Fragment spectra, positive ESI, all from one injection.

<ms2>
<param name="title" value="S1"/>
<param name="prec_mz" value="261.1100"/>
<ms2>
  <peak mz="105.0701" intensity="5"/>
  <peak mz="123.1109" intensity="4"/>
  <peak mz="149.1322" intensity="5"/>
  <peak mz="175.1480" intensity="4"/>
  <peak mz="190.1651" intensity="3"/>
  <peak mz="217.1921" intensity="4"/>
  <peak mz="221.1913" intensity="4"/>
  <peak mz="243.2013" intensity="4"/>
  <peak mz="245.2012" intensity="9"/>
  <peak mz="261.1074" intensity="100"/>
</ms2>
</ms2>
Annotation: Ion formula C13H18NaO4+; adduct and structure open. Another ion of the same compound would help confirm this. Retention 7.4 min.

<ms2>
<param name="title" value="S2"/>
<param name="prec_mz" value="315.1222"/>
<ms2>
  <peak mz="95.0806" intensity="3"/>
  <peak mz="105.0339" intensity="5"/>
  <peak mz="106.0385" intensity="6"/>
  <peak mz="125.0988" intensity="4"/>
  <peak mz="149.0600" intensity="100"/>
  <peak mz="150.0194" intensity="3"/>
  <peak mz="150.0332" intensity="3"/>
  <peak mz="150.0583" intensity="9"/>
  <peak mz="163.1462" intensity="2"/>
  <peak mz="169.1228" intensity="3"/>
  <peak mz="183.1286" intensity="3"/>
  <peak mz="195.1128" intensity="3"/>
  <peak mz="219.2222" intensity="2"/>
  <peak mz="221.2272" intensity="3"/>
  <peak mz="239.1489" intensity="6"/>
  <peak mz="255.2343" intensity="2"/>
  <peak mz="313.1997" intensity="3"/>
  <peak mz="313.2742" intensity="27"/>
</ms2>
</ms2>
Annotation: Tentatively Diethylene glycol dibenzoate, O=C(OCCOCCOC(=O)c1ccccc1)c1ccccc1 or a related isomer (C18H18O5, [M+H]+). Retention 7.1 min.
Candidates for C18H18O5 [M+H]+, with the chance of each: Diethylene glycol dibenzoate, O=C(OCCOCCOC(=O)c1ccccc1)c1ccccc1 (43%); other (57%)
Annotated peaks: 149.0600: C9H9O2+ loss of C9H10O3; 105.0339: C7H5O+

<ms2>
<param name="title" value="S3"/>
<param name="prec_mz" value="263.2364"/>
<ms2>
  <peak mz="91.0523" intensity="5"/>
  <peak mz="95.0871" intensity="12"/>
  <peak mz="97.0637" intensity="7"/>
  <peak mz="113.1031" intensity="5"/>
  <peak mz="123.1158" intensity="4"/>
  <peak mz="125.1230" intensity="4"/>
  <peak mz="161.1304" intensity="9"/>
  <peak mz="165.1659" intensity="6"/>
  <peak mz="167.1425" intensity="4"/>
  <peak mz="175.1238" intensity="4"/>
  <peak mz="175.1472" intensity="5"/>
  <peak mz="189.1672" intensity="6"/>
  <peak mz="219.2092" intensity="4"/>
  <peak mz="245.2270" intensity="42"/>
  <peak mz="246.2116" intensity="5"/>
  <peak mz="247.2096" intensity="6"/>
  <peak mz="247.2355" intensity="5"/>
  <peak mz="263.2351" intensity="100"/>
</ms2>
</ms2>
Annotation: Ion C18H31O+, likely [M+H]+ of C18H30O; structure open. Retention 7.3 min.
Annotated peaks: 263.2351: C18H31O+ precursor; 245.2270: C18H29+ loss of H2O; 219.2092: C16H27+ loss of C2H4O; 175.1472: C13H19+ loss of C5H12O; 167.1425: C11H19O+ loss of C7H12; 123.1158: C9H15+ loss of C9H16O; 97.0637: C6H9O+ loss of C12H22; 95.0871: C7H11+ loss of C11H20O

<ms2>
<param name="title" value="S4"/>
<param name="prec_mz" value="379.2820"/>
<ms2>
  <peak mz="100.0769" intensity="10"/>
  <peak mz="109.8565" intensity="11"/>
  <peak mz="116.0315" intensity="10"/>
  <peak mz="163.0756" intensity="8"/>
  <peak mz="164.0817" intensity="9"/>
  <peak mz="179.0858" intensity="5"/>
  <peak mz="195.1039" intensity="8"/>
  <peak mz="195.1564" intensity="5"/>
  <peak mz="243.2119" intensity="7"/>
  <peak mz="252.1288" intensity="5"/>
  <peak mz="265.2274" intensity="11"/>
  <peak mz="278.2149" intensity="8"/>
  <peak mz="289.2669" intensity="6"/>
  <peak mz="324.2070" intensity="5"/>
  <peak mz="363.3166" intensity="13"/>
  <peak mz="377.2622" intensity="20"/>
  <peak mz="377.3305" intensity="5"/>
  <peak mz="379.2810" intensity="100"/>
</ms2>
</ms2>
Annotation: Ion formula C21H40NaO4+; adduct and structure open. Another ion of the same compound would help confirm this. Retention 7.2 min.

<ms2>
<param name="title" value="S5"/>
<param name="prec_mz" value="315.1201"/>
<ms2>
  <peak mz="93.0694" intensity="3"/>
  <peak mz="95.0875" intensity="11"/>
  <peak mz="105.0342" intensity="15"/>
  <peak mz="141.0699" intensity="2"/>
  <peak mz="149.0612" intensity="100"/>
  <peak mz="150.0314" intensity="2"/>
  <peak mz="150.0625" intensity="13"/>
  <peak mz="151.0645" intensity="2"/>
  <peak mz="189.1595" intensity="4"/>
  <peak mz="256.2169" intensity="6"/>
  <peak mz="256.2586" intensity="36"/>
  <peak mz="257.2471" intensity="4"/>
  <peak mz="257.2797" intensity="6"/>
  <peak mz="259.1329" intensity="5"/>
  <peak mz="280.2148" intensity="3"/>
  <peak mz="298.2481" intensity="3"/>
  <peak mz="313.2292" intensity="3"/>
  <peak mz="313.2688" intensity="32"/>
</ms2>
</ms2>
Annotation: [M+H]+ of C18H18O5; best candidate, uncertain: Diethylene glycol dibenzoate, O=C(OCCOCCOC(=O)c1ccccc1)c1ccccc1. This scan alone may not settle the call. Retention 7.1 min.
Candidates for C18H18O5 [M+H]+, with the chance of each: Diethylene glycol dibenzoate, O=C(OCCOCCOC(=O)c1ccccc1)c1ccccc1 (62%); other (38%)
Annotated peaks: 259.1329: C16H19O3+ loss of C2O2; 149.0612: C9H9O2+ loss of C9H10O3; 105.0342: C7H5O+

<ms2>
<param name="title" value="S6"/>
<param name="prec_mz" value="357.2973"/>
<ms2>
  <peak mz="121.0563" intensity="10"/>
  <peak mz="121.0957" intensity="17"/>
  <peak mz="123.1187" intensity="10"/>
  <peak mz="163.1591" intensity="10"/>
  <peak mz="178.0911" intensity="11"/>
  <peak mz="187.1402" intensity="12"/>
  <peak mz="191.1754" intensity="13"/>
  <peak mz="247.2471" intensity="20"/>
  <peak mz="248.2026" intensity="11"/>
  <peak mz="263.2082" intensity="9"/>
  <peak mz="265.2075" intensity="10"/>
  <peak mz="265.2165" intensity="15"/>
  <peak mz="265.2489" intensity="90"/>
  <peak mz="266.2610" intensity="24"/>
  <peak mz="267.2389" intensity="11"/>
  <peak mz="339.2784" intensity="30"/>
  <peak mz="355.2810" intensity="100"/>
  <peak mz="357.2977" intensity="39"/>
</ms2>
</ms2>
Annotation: Ion formula C21H41O4+; adduct and structure open. This scan alone may not settle the call. Much of the strong signal is not assigned to this ion. Retention 7.3 min.

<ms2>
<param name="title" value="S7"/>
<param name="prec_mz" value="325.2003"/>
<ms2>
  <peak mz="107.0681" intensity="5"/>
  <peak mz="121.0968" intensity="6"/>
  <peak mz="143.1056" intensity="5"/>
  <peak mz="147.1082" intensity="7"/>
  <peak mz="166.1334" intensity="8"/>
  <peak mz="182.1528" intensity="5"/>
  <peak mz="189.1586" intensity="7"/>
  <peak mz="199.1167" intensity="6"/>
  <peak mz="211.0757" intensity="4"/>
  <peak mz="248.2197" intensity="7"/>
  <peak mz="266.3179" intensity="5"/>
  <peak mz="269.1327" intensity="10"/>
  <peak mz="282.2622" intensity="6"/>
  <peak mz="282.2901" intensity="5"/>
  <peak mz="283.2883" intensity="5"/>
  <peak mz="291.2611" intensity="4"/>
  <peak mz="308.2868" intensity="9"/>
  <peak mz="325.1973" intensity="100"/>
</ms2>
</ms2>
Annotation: Tentative composition C16H30NaO5+. Another ion of the same compound would help confirm this. Retention 7.4 min.

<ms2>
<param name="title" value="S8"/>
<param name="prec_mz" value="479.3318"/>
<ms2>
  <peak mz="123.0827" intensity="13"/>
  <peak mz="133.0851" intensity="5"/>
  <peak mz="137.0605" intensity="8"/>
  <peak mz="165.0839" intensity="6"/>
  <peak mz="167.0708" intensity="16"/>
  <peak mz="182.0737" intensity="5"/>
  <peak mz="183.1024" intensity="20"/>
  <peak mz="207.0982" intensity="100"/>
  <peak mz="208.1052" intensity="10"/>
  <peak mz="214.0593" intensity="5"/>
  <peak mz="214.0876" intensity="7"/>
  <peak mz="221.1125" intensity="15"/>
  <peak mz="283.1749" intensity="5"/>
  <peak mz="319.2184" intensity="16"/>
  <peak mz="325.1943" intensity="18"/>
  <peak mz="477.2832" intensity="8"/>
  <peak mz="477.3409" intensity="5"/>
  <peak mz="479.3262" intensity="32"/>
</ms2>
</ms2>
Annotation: Ion C26H48NaO6+, likely [M+Na]+ of C26H48O6; structure open. This scan alone may not settle the call. Retention 7.2 min.
Annotated peaks: 221.1125: C11H18NaO3+; 207.0982: C10H16NaO3+; 183.1024: C10H15O3+; 167.0708: C9H11O3+; 137.0605: C8H9O2+

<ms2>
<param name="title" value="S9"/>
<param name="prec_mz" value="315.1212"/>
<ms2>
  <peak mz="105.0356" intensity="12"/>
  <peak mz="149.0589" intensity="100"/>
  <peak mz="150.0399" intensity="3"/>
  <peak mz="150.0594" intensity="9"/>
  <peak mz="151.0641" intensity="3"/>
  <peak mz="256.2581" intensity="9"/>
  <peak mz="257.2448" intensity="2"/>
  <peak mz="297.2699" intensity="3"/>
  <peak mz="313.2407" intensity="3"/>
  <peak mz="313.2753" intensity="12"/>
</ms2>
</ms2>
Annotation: [M+H]+ of C18H18O5; best candidate, uncertain: Diethylene glycol dibenzoate, O=C(OCCOCCOC(=O)c1ccccc1)c1ccccc1. This scan alone may not settle the call. Retention 7.1 min.
Candidates for C18H18O5 [M+H]+, with the chance of each: Diethylene glycol dibenzoate, O=C(OCCOCCOC(=O)c1ccccc1)c1ccccc1 (62%); other (38%)
Annotated peaks: 149.0589: C9H9O2+ loss of C9H10O3

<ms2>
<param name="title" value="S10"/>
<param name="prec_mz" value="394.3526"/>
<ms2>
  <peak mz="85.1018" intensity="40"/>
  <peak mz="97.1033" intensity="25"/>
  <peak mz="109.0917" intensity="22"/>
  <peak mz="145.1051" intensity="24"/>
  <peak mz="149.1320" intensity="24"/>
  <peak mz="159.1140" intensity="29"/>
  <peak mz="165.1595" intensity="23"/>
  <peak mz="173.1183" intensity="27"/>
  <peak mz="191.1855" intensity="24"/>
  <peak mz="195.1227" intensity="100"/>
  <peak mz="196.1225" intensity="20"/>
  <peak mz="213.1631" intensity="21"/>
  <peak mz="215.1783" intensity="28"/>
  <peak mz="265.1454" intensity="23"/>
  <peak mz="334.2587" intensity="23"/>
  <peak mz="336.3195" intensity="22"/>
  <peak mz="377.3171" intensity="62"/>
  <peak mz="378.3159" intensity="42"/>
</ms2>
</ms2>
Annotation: Ion formula C21H48NO5+; adduct and structure open. This scan alone may not settle the call. Retention 6.9 min.

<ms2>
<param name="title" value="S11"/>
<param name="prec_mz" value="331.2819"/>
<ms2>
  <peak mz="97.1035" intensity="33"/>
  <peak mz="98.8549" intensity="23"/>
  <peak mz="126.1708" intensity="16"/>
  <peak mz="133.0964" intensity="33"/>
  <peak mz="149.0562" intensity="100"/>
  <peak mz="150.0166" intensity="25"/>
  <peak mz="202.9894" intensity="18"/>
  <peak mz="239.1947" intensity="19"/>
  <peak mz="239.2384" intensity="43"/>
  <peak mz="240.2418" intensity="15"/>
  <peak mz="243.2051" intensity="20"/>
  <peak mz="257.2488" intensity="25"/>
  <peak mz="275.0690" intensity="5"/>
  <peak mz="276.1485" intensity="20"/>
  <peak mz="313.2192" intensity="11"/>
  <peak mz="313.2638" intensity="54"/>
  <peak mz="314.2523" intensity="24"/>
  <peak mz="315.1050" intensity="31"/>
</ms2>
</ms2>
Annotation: Ion formula C19H39O4+; adduct and structure open. This scan alone may not settle the call. Much of the strong signal is not assigned to this ion. Retention 7.2 min.

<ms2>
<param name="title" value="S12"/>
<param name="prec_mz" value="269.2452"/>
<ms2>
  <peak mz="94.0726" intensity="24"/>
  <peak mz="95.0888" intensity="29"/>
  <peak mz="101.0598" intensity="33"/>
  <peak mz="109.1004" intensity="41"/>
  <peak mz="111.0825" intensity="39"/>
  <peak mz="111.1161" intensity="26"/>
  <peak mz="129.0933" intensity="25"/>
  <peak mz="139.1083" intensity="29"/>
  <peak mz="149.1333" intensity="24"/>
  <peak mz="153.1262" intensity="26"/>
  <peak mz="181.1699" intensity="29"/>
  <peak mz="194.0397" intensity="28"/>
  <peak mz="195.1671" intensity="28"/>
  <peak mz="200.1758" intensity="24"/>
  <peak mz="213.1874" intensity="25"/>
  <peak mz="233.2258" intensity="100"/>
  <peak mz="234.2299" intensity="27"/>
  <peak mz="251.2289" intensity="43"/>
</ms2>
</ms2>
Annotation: Tentatively 5-tridecyloxolan-2-one, CCCCCCCCCCCCCC1CCC(=O)O1 or a related isomer (C17H32O2, [M+H]+). Much of the strong signal is not assigned to this ion. Retention 7.4 min.

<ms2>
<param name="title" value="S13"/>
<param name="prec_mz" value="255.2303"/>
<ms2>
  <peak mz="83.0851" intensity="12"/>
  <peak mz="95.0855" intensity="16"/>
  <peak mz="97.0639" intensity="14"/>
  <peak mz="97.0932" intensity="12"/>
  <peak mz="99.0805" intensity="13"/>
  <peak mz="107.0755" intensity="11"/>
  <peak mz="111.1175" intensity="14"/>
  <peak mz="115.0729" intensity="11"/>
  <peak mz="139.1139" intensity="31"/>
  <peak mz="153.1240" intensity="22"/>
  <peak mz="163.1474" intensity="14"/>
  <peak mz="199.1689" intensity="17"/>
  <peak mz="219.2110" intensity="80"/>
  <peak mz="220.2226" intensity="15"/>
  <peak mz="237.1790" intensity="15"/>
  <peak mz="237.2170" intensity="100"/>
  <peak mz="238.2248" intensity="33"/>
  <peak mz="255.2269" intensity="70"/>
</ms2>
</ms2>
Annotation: Mass differences fit 2 H2O to 219.2110, C4H8 to 199.1689. Fragments with one fitting formula: 111.1175 C8H15+, 83.0851 C6H11+. Retention 7.2 min.

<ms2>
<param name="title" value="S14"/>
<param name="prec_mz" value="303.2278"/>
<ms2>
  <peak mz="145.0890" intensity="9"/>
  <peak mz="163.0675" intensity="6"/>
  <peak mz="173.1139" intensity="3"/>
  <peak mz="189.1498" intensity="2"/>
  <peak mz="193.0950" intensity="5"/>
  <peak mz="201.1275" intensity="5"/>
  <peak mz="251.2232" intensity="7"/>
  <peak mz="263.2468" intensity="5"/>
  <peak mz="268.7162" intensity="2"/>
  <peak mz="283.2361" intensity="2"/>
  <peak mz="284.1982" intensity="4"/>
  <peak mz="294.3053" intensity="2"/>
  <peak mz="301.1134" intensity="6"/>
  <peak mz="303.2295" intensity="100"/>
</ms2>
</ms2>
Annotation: Ion formula C18H32NaO2+; adduct and structure open. Another ion of the same compound would help confirm this. Retention 7.3 min.

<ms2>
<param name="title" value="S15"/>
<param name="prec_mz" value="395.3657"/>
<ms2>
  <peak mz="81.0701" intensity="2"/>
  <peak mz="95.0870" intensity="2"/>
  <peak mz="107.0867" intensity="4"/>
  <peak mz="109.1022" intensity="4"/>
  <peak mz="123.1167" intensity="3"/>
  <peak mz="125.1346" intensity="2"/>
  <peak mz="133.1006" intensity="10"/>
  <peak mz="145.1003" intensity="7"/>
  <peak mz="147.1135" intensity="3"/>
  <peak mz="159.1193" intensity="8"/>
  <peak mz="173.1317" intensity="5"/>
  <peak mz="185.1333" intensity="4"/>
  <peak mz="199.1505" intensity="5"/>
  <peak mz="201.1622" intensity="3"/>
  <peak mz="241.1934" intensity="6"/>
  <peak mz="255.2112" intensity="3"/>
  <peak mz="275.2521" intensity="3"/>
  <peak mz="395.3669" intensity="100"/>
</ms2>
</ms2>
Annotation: Tentative composition C29H47+. Likely class: Steroids and steroid derivatives. Retention 7.1 min.
Candidates, with the chance of each: Ikshusterol, CCC(CCC(C)C1CCC2C3C(O)C=C4CC(O)CCC4(C)C3CCC12C)C(C)C as [M+H-2H2O]+ (10%); CCC(CCC(C)C1CCC2C3C=CC4=CC=CCC4(C)C3CCC12C)C(C)C as [M+H]+ (5%); CCC(C=CC(C)C1CCC2C3CC=C4CC=CCC4(C)C3CCC12C)C(C)C as [M+H]+ (4%); other (81%)
Annotated peaks: 395.3669: C29H47+ precursor; 255.2112: C19H27+ loss of C10H20; 241.1934: C18H25+ loss of C11H22; 201.1622: C15H21+ loss of C14H26; 185.1333: C14H17+; 173.1317: C13H17+; 145.1003: C11H13+; 133.1006: C10H13+; 123.1167: C9H15+; 109.1022: C8H13+; 107.0867: C8H11+; 95.0870: C7H11+; 81.0701: C6H9+

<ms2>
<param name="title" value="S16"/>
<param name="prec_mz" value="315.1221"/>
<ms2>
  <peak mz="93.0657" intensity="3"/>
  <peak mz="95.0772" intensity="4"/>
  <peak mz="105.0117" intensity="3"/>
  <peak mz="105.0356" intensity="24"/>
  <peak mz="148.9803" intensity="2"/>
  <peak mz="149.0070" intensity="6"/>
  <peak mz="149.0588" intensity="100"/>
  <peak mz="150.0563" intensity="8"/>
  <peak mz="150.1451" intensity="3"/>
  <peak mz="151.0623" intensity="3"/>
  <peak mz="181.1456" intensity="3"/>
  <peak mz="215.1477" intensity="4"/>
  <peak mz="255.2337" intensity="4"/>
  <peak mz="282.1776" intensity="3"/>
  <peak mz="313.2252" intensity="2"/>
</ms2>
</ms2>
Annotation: Ion C18H19O5+, likely [M+H]+ of C18H18O5; structure open. This scan alone may not settle the call. Retention 7.0 min.
Candidates for C18H18O5 [M+H]+, with the chance of each: Diethylene glycol dibenzoate, O=C(OCCOCCOC(=O)c1ccccc1)c1ccccc1 (27%); other (73%)
Annotated peaks: 149.0588: C9H9O2+ loss of C9H10O3

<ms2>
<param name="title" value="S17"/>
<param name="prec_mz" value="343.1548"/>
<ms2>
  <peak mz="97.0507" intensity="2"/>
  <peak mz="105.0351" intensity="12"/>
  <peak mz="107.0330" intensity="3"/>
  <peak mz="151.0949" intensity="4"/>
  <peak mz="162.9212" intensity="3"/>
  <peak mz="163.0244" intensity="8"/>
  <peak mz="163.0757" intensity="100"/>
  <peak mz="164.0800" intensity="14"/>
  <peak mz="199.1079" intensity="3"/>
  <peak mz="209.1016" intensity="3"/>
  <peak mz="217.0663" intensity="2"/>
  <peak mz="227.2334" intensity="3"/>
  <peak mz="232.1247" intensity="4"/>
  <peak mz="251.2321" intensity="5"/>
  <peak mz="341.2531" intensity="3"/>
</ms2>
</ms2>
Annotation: [M+H]+ of C20H22O5; best candidate, uncertain: Di(propylene glycol) dibenzoate, CC(COCC(C)OC(=O)c1ccccc1)OC(=O)c1ccccc1. This scan alone may not settle the call. Retention 7.0 min.
Candidates for C20H22O5 [M+H]+, with the chance of each: Di(propylene glycol) dibenzoate, CC(COCC(C)OC(=O)c1ccccc1)OC(=O)c1ccccc1 (59%); 2-(2-benzoyloxypropoxy)propyl benzoate, CC(COC(=O)c1ccccc1)OCC(C)OC(=O)c1ccccc1 (8%); 3-(3-benzoyloxypropoxy)propyl benzoate, O=C(OCCCOCCCOC(=O)c1ccccc1)c1ccccc1 (6%); other (27%)
Annotated peaks: 163.0757: C10H11O2+ loss of C10H12O3; 151.0949: C6H15O4+ loss of C14H8O; 105.0351: C7H5O+

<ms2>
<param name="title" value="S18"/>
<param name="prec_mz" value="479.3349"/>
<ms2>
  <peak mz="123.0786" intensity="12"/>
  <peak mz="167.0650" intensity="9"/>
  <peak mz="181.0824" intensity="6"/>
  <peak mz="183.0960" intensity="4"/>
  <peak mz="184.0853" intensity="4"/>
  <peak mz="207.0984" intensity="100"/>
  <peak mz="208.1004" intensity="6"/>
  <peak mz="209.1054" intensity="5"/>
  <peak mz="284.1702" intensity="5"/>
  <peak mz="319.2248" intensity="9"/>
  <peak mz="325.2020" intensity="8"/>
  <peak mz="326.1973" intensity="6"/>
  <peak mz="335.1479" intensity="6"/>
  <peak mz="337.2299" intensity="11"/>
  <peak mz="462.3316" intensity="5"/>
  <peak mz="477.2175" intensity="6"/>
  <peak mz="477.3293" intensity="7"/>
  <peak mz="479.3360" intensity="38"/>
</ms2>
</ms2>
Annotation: Ion C26H48NaO6+, likely [M+Na]+ of C26H48O6; structure open. This scan alone may not settle the call. Retention 7.2 min.
Annotated peaks: 479.3360: C26H48NaO6+ precursor; 319.2248: C18H32NaO3+ loss of C8H16O3; 207.0984: C10H16NaO3+; 181.0824: C8H14NaO3+; 123.0786: C6H12NaO+

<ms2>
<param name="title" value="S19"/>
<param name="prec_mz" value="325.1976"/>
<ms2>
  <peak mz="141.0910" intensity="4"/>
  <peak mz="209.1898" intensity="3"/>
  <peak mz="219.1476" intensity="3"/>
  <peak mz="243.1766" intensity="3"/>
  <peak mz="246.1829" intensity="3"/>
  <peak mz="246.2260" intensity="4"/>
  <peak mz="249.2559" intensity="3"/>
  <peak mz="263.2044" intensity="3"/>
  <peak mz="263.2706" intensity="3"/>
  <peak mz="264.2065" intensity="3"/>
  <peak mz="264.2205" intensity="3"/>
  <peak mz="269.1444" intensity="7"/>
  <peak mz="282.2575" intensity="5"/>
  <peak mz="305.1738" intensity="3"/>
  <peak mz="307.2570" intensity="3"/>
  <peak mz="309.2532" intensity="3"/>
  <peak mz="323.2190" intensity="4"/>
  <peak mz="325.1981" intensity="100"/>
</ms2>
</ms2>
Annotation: Ion formula C16H30NaO5+; adduct and structure open. Another ion of the same compound would help confirm this. Retention 7.4 min.

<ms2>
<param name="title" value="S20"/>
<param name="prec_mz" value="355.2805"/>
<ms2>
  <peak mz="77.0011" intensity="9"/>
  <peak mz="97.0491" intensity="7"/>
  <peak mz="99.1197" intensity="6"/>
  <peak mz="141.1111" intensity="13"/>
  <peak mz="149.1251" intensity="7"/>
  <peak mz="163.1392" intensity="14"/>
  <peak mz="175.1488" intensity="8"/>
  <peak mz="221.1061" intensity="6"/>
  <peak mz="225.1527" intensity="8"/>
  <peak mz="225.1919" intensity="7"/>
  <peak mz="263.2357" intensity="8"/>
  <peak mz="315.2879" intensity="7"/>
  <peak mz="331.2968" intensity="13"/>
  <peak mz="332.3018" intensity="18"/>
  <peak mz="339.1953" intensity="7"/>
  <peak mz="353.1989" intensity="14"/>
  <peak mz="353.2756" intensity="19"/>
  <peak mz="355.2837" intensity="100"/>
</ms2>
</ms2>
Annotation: Tentative composition C21H39O4+. This scan alone may not settle the call. Retention 7.5 min.

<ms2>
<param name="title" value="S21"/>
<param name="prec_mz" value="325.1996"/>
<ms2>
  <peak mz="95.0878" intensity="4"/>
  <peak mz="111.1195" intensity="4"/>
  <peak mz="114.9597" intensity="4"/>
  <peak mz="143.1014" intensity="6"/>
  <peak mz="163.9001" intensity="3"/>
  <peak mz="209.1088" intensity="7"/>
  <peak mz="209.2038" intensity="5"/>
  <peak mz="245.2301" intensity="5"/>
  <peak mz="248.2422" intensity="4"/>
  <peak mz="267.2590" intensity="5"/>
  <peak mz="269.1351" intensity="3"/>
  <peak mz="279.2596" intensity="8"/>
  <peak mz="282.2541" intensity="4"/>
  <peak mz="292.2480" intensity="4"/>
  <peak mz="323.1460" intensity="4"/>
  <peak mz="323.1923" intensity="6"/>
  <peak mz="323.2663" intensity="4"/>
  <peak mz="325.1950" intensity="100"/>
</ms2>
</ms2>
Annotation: Tentative composition C16H30NaO5+. Another ion of the same compound would help confirm this. Retention 7.4 min.

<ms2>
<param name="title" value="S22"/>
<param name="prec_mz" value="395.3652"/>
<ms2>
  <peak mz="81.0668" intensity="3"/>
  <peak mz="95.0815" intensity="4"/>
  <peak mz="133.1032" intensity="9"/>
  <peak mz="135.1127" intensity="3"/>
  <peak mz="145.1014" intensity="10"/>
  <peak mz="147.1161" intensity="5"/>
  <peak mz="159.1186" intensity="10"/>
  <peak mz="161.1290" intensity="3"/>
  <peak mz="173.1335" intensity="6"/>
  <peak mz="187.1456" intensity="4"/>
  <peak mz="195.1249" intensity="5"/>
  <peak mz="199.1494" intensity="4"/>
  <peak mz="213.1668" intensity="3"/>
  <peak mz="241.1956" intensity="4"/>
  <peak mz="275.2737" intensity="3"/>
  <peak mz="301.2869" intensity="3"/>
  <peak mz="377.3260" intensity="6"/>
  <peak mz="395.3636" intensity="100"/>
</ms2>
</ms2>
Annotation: Tentative composition C29H47+. This scan alone may not settle the call. Retention 7.0 min.

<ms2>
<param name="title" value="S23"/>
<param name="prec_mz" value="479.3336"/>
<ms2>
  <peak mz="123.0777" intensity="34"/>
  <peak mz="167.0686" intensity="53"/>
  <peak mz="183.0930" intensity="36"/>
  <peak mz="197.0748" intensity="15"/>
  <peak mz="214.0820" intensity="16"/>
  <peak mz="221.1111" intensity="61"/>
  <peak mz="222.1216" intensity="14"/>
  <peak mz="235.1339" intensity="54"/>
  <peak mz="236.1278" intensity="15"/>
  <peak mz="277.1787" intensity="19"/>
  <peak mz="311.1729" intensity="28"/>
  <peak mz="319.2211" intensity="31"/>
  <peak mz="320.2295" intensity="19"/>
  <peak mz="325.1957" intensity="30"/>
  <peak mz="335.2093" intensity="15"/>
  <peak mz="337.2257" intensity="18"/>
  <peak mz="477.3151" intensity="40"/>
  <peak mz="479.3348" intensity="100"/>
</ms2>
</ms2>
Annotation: Tentative composition C26H48NaO6+. This scan alone may not settle the call. Retention 7.1 min.

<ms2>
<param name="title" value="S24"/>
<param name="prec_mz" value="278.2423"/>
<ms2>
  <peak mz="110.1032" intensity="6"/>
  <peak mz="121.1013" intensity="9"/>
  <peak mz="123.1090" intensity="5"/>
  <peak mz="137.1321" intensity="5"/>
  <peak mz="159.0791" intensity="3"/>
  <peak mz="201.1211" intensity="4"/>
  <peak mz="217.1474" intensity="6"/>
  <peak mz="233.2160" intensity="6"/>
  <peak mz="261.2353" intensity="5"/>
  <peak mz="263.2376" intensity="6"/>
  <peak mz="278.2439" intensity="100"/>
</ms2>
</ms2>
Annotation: Tentative composition C16H33NNaO+. Another ion of the same compound would help confirm this. Retention 7.1 min.

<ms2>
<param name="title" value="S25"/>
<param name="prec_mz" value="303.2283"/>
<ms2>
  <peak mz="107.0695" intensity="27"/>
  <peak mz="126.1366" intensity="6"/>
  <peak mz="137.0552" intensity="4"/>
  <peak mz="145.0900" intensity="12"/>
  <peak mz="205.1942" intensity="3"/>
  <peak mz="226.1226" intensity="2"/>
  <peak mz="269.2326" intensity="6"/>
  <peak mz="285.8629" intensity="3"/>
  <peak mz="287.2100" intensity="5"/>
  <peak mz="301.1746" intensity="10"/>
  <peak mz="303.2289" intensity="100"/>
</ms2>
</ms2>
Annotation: Ion formula C18H32NaO2+; adduct and structure open. Another ion of the same compound would help confirm this. Retention 7.4 min.

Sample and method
Sample origin: Homo sapiens
Mass spectrometer: maXis
Preparation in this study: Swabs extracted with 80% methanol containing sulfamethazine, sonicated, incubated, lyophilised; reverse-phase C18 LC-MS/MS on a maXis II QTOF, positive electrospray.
Clinical group: deceased
Treatment: decomposition of donor body outdoors
Method: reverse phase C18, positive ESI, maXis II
Material: skin swab
Extract: 80% methanol
Title: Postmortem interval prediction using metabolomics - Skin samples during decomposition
